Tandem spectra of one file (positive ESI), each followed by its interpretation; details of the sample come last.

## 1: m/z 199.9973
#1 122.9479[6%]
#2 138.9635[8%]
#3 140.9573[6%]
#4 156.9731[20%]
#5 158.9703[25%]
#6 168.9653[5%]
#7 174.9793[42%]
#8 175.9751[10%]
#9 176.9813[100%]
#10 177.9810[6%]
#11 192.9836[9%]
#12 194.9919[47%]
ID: Likely inorganic or metal-containing ion. RT = 298 s

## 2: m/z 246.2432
#1 88.0761[14%] C4H10NO+
#2 106.0846[7%]
#3 202.2150[6%]
#4 228.2320[18%] C14H30NO+
#5 230.9350[6%]
#6 239.9400[5%]
#7 246.2439[100%] precursor
ID: The ion is C14H32NO2+. A better scan would help confirm this. RT = 271 s.
Chance of each structure for C14H28O2 [M+NH4]+: Myristic acid, CCCCCCCCCCCCCC(=O)O (0.30) | Methyl tridecanoate, CCCCCCCCCCCCC(=O)OC (0.04) | something else (0.66)

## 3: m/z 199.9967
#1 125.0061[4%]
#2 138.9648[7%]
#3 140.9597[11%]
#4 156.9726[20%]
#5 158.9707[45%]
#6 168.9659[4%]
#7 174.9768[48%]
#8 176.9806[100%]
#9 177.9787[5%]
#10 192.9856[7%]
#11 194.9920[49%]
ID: Likely inorganic or metal-containing ion. RT = 300 s

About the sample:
Source: Mus musculus
Instrument: impact
Preparation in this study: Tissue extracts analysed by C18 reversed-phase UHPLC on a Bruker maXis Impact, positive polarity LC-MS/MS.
Material: vagina
Method: C18 RP-UHPLC positive maXis Impact
